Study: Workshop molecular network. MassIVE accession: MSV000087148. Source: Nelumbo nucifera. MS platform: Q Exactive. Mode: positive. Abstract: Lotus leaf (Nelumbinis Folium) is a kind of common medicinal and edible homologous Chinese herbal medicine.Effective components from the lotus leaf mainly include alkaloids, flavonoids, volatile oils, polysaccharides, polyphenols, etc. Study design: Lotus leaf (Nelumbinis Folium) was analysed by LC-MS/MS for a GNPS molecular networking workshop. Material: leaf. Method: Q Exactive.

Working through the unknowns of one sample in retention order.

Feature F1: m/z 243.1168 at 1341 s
strong (>30%): 165.0697 [C13H9+ (loss of C6H6)] 243.1166 [C19H15+ precursor]
medium (5-30%): 84.9601 102.0916 166.0727 216.9124 228.0930 [C18H12+•] 229.0744
weak (<5%): 69.0704 81.0703 91.0544 [C7H7+ (loss of C12H8)] 200.9175 214.9343 234.9238
Result: Tentatively Triphenylmethanol, OC(c1ccccc1)(c1ccccc1)c1ccccc1 (C19H16O, [M+H-H2O]+). (p = 0.56).
Candidates, with the chance of each: Triphenylmethanol, OC(c1ccccc1)(c1ccccc1)c1ccccc1 as [M+H-H2O]+, p=0.56; 9-phenyl-9H-fluorene, c1ccc(C2c3ccccc3-c3ccccc32)cc1 as [M+H]+, p=0.03; something else, p=0.41

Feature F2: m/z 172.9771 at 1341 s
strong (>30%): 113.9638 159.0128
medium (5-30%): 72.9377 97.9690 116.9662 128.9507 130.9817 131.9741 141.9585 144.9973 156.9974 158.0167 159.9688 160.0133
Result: Reads as inorganic or metal-containing ion. (p = 0.80)

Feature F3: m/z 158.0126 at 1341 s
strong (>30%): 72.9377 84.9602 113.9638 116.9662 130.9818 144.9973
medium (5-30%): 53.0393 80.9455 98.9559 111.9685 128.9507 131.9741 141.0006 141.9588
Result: Reads as inorganic or metal-containing ion. (p = 0.80)

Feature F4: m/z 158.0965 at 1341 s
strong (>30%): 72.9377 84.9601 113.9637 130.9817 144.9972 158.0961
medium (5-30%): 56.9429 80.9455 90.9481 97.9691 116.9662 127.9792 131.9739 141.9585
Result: Reads as inorganic or metal-containing ion. (p = 0.80)

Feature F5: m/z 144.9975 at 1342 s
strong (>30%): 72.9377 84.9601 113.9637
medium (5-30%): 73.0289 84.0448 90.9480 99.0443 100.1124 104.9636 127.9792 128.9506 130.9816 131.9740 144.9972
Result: Reads as inorganic or metal-containing ion. (p = 0.80)

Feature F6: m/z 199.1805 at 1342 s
strong (>30%): 74.0970 [C4H12N+ (loss of C7H11NO)] 100.0759 [C5H10NO+ (loss of C6H13N)] 155.9745 177.9561
medium (5-30%): 69.0704 [C5H9+ (loss of C6H14N2O)] 81.0704 [C6H9+ (loss of C5H14N2O)] 83.0861 [C6H11+ (loss of C5H12N2O)] 84.9602 91.0546 [C7H7+ (loss of C4H16N2O)] 101.9503 153.9585 156.9824 159.9458 199.1806 [C11H23N2O+ precursor]
Result: Tentative composition C11H23N2O+. The call may need more than this one scan. (p = 0.81).
Candidates for C11H22N2O [M+H]+, with the chance of each: 3-cyclohexyl-1,1-diethylurea, CCN(CC)C(=O)NC1CCCCC1, p=0.23; something else, p=0.77

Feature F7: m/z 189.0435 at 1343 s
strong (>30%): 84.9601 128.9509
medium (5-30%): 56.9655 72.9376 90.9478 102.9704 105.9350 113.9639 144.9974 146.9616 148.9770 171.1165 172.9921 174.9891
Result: Not annotated.

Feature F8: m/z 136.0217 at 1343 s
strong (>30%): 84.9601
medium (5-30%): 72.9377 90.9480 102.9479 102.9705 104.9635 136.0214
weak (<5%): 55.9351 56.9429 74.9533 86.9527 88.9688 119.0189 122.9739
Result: Reads as inorganic or metal-containing ion. (p = 0.80)
